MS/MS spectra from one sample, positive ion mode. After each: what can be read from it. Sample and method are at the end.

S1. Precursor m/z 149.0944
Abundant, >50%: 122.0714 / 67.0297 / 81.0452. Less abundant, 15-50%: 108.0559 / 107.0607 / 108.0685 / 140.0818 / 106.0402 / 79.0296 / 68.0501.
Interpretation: Low-mass fragments fit 122.0714 C6H8N3+, 108.0559 C5H6N3+, 107.0607 C6H7N2+, 106.0402 C5H4N3+, 81.0452 C4H5N2+, 79.0296 C4H3N2+. Eluted at 16.7 min.

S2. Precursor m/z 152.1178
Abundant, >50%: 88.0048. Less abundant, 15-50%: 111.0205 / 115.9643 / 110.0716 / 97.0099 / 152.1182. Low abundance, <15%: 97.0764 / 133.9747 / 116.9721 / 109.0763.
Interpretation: Ion formula probably C8H14N3+. Some main peaks are unassigned, so the spectrum may be mixed. Eluted at 16.7 min.

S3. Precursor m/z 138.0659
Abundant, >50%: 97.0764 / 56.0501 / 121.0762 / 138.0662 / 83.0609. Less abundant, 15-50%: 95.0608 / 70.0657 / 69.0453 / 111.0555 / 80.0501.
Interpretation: The ion is C6H8N3O+. Eluted at 16.7 min.
Peaks: m/z 56.0501 C3H6N+ loss of C3H2N2O; m/z 69.0453 C3H5N2+ loss of C3H3NO; m/z 70.0657 C4H8N+ loss of C2N2O; m/z 80.0501 C5H6N+ loss of CH2N2O; m/z 83.0609 C4H7N2+ loss of C2HNO; m/z 95.0608 C5H7N2+ loss of HNCO; m/z 111.0555 C5H7N2O+ loss of HCN; m/z 138.0662 C6H8N3O+ precursor

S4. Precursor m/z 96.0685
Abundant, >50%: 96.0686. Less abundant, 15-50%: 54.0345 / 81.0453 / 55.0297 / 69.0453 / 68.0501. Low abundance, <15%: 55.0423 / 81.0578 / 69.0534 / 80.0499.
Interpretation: Low-mass fragments fit 81.0453 C4H5N2+, 80.0499 C5H6N+, 69.0453 C3H5N2+, 68.0501 C4H6N+, 55.0297 C2H3N2+, 54.0345 C3H4N+. Eluted at 16.7 min.

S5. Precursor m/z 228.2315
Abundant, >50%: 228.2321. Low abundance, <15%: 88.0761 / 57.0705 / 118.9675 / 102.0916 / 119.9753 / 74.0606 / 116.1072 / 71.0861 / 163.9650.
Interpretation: [M+H]+ of C14H29NO; probably Tetradecanamide, CCCCCCCCCCCCCC(N)=O or a near isomer. Eluted at 16.7 min.
Chance of each structure for C14H29NO [M+H]+: Tetradecanamide, CCCCCCCCCCCCCC(N)=O, p=33%; something else, p=67%
Peaks: m/z 57.0705 C4H9+; m/z 71.0861 C5H11+; m/z 74.0606 C3H8NO+; m/z 88.0761 C4H10NO+; m/z 102.0916 C5H12NO+; m/z 116.1072 C6H14NO+; m/z 228.2321 C14H30NO+ precursor

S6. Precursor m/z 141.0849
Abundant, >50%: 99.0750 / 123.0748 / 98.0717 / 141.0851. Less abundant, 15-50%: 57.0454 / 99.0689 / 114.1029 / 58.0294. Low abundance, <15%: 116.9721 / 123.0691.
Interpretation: Mass differences fit H2O to 123.0748, C2H2O to 99.0750. Eluted at 16.7 min.

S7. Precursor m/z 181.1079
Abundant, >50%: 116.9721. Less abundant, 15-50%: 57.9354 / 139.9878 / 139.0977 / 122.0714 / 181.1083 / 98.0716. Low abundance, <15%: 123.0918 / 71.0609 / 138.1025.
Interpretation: The ion is C8H13N4O+. This ion alone may not settle the call. Some main peaks are unassigned, so the spectrum may be mixed. Eluted at 16.7 min.

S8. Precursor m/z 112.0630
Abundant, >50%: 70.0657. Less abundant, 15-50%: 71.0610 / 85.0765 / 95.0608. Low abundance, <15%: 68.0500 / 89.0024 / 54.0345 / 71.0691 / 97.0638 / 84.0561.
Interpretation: Low-mass fragments fit 95.0608 C5H7N2+, 84.0561 C3H6N3+, 71.0610 C3H7N2+, 70.0657 C4H8N+, 68.0500 C4H6N+, 54.0345 C3H4N+. Eluted at 16.7 min.

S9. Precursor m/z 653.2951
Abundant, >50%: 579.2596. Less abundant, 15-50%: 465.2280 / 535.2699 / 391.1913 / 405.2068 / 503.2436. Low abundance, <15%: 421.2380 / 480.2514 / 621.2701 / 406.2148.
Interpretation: Likely formula C37H40N4O7 ([M+H]+, ion C37H41N4O7+). Eluted at 16.8 min.

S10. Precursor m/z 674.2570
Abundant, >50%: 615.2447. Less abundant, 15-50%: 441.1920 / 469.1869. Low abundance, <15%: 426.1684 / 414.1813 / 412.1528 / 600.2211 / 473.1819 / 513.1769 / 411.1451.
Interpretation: Tentative formulas, best first: C35H41NNaO11+ 0.08. Eluted at 16.8 min.

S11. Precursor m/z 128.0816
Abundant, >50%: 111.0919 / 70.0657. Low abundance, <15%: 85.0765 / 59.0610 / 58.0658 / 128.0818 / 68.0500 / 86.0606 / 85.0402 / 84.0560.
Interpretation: Ion formula probably C5H10N3O+. Eluted at 16.8 min.

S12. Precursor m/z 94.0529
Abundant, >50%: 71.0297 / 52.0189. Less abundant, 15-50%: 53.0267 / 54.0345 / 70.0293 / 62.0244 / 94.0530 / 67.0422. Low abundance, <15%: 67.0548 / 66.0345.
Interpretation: Mass differences fit HCN to 67.0422. Low-mass fragments fit 66.0345 C4H4N+, 54.0345 C3H4N+, 52.0189 C3H2N+. Eluted at 16.8 min.

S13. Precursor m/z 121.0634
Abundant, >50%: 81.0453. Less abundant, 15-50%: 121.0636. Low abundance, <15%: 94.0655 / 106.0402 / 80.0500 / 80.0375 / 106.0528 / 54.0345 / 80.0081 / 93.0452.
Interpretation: Low-mass fragments fit 106.0402 C5H4N3+, 81.0453 C4H5N2+. Eluted at 16.8 min.

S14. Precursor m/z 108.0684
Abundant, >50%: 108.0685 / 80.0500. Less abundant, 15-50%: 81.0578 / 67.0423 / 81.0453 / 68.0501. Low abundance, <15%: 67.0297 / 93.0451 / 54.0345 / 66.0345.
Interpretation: Mass differences fit HCN to 81.0578. Low-mass fragments fit 93.0451 C5H5N2+, 81.0453 C4H5N2+, 80.0500 C5H6N+, 68.0501 C4H6N+, 67.0297 C3H3N2+, 66.0345 C4H4N+, 54.0345 C3H4N+. Eluted at 16.8 min.

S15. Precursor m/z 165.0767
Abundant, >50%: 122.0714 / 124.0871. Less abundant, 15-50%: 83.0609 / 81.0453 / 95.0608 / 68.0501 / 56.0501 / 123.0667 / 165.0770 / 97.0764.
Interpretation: Likely formula C7H8N4O ([M+H]+, ion C7H9N4O+). Eluted at 16.8 min.
Peaks: m/z 56.0501 C3H6N+; m/z 68.0501 C4H6N+ loss of C3H3N3O; m/z 81.0453 C4H5N2+ loss of C3H4N2O; m/z 83.0609 C4H7N2+ loss of C3H2N2O; m/z 95.0608 C5H7N2+ loss of C2H2N2O; m/z 97.0764 C5H9N2+ loss of C2N2O; m/z 122.0714 C6H8N3+ loss of HNCO; m/z 123.0667 C5H7N4+ loss of C2H2O; m/z 165.0770 C7H9N4O+ precursor

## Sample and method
Organism or sample type: Arabidopsis thaliana
Acquired on: Q Exactive
Preparation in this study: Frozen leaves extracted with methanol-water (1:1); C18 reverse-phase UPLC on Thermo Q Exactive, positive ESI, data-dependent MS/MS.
Run details: genotype: sulfotransferase 2a mutant; treatment: wounding; method: C18 reverse phase, positive ESI, Q Exactive; time: 6 h after wounding; extract: methanol-water (1:1); material: leaves; setting: ambient light
Dataset: Athaliana WT mutant 0-6h positive mode
MassIVE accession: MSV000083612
